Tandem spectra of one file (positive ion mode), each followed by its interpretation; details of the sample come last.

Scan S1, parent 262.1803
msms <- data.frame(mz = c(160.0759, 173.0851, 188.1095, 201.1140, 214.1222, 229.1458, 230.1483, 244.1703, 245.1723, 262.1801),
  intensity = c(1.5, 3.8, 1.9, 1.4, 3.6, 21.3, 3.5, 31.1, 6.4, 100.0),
  ann = c("C10H10NO+ (loss of C6H14O)", NA, NA, NA, "C14H16NO+ (loss of C2H8O)", "C15H19NO+•", NA, "C16H22NO+ (loss of H2O)", NA, "C16H24NO2+ precursor"))
ID: Likely formula C16H23NO2 ([M+H]+, ion C16H24NO2+). This scan alone may not settle the call. Estimated probability 0.79. Retention 4.4 min.

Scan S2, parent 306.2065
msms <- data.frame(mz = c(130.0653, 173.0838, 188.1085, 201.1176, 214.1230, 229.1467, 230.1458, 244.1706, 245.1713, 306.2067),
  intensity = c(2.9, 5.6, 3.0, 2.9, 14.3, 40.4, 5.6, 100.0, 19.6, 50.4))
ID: Likely formula C18H27NO3 ([M+H]+, ion C18H28NO3+). Retention 4.4 min.

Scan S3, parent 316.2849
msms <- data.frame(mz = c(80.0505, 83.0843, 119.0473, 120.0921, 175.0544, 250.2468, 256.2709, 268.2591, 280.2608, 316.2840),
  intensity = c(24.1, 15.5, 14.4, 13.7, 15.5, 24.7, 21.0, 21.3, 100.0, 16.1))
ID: Best ion formula, uncertain: C18H38NO3+. Much of the strong signal is not assigned to this ion. Retention 4.4 min.

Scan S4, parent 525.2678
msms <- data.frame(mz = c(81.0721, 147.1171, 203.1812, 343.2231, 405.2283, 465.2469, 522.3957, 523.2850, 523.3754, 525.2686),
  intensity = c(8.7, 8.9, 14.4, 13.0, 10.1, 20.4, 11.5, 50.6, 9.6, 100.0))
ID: Best ion formula, uncertain: C25H42NaO10+. This ion alone may not settle the call. Retention 4.4 min.

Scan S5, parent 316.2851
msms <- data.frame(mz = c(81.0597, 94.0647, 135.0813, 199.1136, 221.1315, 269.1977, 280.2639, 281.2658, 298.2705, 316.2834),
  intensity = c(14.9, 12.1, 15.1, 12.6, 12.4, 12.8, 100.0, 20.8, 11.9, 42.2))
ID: Composition C18H38NO3+; not identified further. Retention 4.4 min.

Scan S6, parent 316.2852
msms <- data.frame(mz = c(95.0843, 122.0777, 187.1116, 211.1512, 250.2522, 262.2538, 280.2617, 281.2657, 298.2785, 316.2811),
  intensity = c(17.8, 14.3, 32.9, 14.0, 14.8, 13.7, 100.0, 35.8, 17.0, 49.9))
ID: Best ion formula, uncertain: C18H38NO3+. Retention 4.4 min.

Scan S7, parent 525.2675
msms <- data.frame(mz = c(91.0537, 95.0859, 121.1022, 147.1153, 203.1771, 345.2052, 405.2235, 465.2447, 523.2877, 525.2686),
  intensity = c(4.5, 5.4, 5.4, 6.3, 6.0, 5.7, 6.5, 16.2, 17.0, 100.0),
  ann = c("C7H7+", "C7H11+", NA, NA, NA, NA, "C21H34NaO6+ (loss of C4H8O4)", "C23H38NaO8+ (loss of C2H4O2)", NA, "C25H42NaO10+ precursor"))
ID: Best ion formula, uncertain: C25H42NaO10+. This ion alone may not settle the call. Estimated probability 0.61. Retention 4.4 min.

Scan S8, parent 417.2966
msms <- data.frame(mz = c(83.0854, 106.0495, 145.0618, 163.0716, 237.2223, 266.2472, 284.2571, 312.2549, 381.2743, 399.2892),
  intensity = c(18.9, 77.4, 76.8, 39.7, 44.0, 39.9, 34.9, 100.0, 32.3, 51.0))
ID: Composition C21H41N2O6+; not identified further. This scan alone may not settle the call. Retention 4.4 min.

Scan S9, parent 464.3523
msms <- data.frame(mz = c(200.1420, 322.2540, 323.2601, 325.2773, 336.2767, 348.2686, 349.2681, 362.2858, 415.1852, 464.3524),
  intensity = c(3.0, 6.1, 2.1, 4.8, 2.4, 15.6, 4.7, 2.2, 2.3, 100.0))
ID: Unknown. Retention 4.4 min.

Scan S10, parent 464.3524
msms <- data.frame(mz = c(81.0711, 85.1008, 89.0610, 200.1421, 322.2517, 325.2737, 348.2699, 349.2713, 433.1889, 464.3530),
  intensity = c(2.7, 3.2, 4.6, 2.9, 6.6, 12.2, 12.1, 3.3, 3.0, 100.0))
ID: Low-mass fragments fit 85.1008 C6H13+. Retention 4.5 min.

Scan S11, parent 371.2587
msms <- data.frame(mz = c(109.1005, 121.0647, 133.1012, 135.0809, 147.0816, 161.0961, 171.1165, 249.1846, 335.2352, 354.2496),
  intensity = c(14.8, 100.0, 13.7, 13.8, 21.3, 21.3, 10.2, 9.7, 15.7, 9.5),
  ann = c("C8H13+", "C8H9O+", "C10H13+", "C9H11O+", NA, "C11H13O+", "C13H15+", "C16H25O2+ (loss of C8H10O)", NA, NA))
ID: Best ion formula, uncertain: C24H35O3+. Estimated probability 0.89. Retention 4.5 min.

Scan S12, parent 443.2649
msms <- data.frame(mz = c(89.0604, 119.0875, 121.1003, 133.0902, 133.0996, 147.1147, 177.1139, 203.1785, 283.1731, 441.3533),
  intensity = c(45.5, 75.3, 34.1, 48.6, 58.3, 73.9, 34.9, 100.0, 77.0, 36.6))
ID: Best ion formula, uncertain: C23H39O8+. Much of the strong signal is not assigned to this ion. Retention 4.5 min.

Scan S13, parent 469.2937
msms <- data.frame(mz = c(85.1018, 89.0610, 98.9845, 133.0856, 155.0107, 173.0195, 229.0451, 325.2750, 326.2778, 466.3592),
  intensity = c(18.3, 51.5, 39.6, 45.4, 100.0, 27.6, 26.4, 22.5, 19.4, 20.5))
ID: Low-mass fragments fit 133.0856 C6H13O3+. Often a marker: 133.0856 (polyethylene glycol unit); isomers are possible. Retention 4.5 min.

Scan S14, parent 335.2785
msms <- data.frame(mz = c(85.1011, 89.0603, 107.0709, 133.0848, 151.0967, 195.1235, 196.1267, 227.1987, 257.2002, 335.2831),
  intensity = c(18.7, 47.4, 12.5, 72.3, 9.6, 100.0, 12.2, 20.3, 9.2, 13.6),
  ann = c("C6H13+", NA, "C4H11O3+", NA, "C6H15O4+ (loss of C12H24O)", "C8H19O5+ (loss of C10H20)", NA, NA, NA, "C18H39O5+ precursor"))
ID: Likely formula C18H38O5 ([M+H]+, ion C18H39O5+). This scan alone may not settle the call. Estimated probability 0.73. Retention 4.5 min.
Chance of each structure for C18H38O5 [M+H]+: 2-[2-[2-(2-decoxyethoxy)ethoxy]ethoxy]ethanol, CCCCCCCCCCOCCOCCOCCOCCO, p=10%; other, p=90%

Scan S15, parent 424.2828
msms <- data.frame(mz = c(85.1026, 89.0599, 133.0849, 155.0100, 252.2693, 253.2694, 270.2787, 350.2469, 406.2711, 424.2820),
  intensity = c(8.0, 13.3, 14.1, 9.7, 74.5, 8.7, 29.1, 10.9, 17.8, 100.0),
  ann = c(NA, "C4H9O2+", "C6H13O3+", "C3H8O5P+", "C17H34N+ (loss of C3H9O6P)", NA, "C17H36NO+ (loss of C3H7O5P)", NA, "C20H41NO5P+ (loss of H2O)", "C20H43NO6P+ precursor"))
ID: Likely formula C20H42NO6P ([M+H]+, ion C20H43NO6P+). Class: Glycerophospholipids. Estimated probability 0.85. Retention 4.5 min.

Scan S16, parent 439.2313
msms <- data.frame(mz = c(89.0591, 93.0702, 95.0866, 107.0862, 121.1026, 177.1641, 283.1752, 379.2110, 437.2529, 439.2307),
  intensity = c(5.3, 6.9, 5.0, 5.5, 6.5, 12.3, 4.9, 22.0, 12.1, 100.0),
  ann = c("C4H9O2+", "C7H9+", NA, "C8H11+", NA, "C13H21+", "C12H27O7+ (loss of C9H9NaO)", "C21H31O6+ (loss of H5NaO2)", NA, "C21H36NaO8+ precursor"))
ID: Likely formula C21H36O8 ([M+Na]+, ion C21H36NaO8+). Estimated probability 0.90. Retention 4.5 min.

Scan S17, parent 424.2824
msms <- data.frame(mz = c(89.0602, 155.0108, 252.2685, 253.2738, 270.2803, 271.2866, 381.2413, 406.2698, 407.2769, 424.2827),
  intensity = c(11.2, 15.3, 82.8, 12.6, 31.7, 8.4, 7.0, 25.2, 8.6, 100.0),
  ann = c("C4H9O2+", "C3H8O5P+", "C17H34N+ (loss of C3H9O6P)", NA, NA, NA, "C18H38O6P+ (loss of C2H5N)", NA, NA, "C20H43NO6P+ precursor"))
ID: Likely formula C20H42NO6P ([M+H]+, ion C20H43NO6P+). Class: Glycerophospholipids. Estimated probability 0.86. Retention 4.6 min.

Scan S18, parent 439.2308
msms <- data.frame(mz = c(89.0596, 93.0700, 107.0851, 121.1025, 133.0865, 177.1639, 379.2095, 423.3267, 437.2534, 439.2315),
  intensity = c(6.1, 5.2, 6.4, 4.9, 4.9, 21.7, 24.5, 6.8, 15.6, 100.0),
  ann = c("C4H9O2+", "C7H9+", "C8H11+", NA, "C6H13O3+", "C13H21+", "C19H32NaO6+ (loss of C2H4O2)", NA, NA, "C21H36NaO8+ precursor"))
ID: Best ion formula, uncertain: C21H36NaO8+. Estimated probability 0.83. Retention 4.6 min.

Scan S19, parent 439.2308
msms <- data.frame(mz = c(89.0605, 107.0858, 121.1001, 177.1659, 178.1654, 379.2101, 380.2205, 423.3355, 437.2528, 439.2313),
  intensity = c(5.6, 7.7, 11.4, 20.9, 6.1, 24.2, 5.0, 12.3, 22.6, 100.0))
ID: Best ion formula, uncertain: C21H36NaO8+. Retention 4.6 min.

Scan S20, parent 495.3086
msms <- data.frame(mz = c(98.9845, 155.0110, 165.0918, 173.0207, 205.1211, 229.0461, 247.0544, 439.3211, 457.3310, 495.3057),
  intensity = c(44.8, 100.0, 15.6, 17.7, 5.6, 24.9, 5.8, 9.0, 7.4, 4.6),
  ann = c("H4O4P+", "C3H8O5P+", "C10H13O2+", "C3H10O6P+", NA, NA, NA, NA, NA, "C24H48O8P+ precursor"))
ID: Likely the lipid LPG O-18:2 (C24H47O8P, [M+H]+). Estimated probability 0.71. Retention 4.6 min.

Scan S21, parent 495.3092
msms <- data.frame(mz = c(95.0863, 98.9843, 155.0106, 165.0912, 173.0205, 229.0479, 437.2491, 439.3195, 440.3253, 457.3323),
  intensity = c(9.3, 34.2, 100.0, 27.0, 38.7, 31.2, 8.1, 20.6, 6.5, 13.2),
  ann = c("C7H11+", "H4O4P+", "C3H8O5P+", "C10H13O2+", "C3H10O6P+", "C6H14O7P+", NA, "C22H48O6P+ (loss of C2O2)", NA, NA))
ID: Likely the lipid LPG O-18:2 (C24H47O8P, [M+H]+). Estimated probability 0.71. Retention 4.6 min.

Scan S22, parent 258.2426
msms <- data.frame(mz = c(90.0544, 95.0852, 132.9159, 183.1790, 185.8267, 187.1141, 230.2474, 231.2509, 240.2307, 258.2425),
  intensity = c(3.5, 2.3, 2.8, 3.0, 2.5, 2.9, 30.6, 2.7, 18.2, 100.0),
  ann = c("C3H8NO2+ (loss of C12H24)", "C7H11+ (loss of C8H21NO2)", NA, NA, NA, NA, "C14H32NO+ (loss of CO)", NA, NA, "C15H32NO2+ precursor"))
ID: Best ion formula, uncertain: C15H32NO2+. This scan alone may not settle the call. Estimated probability 0.62. Retention 4.6 min.

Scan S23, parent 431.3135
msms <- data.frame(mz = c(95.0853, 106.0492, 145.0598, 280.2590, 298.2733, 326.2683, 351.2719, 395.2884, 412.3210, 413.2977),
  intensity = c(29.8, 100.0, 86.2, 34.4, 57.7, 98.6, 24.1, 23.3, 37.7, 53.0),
  ann = c("C7H11+", "C3H8NO3+", "C5H9N2O3+", NA, "C18H36NO2+ (loss of C4H7NO4)", "C19H36NO3+ (loss of C3H7NO3)", NA, NA, NA, NA))
ID: Best ion formula, uncertain: C22H43N2O6+. This scan alone may not settle the call. Estimated probability 0.74. Retention 4.6 min.
Chance of each structure for C22H42N2O6 [M+H]+: N-3-hydroxy-13-methyl-hexadecanoyl glycyl-serine, CC(C)CCCCCCCCCCCC(O)CC(=O)NCC(=O)NC(CO)C(=O)O, p=12%; other, p=88%

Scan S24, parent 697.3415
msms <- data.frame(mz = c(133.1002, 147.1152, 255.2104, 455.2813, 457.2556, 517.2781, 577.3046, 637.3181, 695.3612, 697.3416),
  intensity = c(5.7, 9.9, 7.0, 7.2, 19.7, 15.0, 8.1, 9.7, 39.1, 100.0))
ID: Best ion formula, uncertain: C35H53O14+. This scan alone may not settle the call. Retention 4.6 min.

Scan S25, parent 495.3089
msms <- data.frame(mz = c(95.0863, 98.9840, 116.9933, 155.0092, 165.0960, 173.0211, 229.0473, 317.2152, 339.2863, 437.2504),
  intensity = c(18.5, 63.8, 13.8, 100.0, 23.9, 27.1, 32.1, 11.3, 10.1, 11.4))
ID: Best ion formula, uncertain: C24H48O8P+. Retention 4.6 min.

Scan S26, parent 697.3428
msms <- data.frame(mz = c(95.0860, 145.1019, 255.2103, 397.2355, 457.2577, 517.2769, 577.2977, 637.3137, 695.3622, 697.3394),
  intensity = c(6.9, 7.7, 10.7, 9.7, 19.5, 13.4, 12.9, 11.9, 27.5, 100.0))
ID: Best ion formula, uncertain: C35H53O14+. This scan alone may not settle the call. Retention 4.7 min.

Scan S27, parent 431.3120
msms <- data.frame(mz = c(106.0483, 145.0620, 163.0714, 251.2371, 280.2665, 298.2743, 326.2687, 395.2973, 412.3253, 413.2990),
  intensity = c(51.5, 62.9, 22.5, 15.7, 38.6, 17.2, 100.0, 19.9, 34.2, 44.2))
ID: Composition C22H43N2O6+; not identified further. This scan alone may not settle the call. Retention 4.7 min.

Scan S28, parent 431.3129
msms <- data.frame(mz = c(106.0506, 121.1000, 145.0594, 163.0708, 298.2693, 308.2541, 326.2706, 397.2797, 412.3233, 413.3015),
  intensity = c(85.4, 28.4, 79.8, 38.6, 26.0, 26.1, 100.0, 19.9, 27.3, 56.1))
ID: Best ion formula, uncertain: C22H43N2O6+. This scan alone may not settle the call. Retention 4.7 min.

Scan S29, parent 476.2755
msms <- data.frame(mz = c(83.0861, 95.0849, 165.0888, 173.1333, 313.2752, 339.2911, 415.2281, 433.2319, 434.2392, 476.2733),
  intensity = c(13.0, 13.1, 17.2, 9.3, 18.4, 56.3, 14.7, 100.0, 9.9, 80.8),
  ann = c("C6H11+", "C7H11+", "C8H14NaO2+", "C13H17+", NA, NA, NA, "C19H39NaO7P+ (loss of C2H5N)", NA, "C21H44NNaO7P+ precursor"))
ID: Likely the lipid LPE 16:0 (C21H44NO7P, [M+Na]+). Estimated probability 0.75. Retention 4.7 min.

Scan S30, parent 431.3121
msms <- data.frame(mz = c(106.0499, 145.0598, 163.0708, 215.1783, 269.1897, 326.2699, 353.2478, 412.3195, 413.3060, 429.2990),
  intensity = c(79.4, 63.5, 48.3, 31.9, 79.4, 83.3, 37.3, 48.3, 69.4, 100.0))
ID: Best ion formula, uncertain: C22H43N2O6+. This scan alone may not settle the call. Retention 4.7 min.

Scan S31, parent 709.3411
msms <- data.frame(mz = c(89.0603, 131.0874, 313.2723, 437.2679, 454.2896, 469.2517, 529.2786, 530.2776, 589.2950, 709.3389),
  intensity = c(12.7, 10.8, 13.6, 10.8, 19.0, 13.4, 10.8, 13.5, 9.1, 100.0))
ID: Best ion formula, uncertain: C34H54NaO14+. This scan alone may not settle the call. Retention 4.7 min.

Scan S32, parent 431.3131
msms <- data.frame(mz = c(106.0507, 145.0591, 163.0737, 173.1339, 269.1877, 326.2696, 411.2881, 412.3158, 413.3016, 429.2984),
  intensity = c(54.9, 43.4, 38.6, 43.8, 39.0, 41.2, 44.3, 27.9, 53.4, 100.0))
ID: Best ion formula, uncertain: C22H43N2O6+. This scan alone may not settle the call. Retention 4.7 min.

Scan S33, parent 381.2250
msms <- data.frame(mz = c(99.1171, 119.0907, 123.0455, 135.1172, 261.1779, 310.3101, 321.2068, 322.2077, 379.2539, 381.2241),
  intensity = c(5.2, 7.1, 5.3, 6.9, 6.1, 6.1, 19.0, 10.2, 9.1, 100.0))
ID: Best ion formula, uncertain: C19H34NaO6+. Retention 4.7 min.

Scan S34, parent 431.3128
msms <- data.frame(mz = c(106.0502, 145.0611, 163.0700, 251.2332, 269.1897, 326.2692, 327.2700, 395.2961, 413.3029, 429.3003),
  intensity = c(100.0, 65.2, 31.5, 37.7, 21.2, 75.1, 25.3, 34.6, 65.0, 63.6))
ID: Best ion formula, uncertain: C22H43N2O6+. This scan alone may not settle the call. Retention 4.7 min.

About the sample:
Source: Homo sapiens
MS platform: maXis
Material: feces (swab extract)
Extract: 90% ethanol
Dataset: AMG 500 09202016
Repository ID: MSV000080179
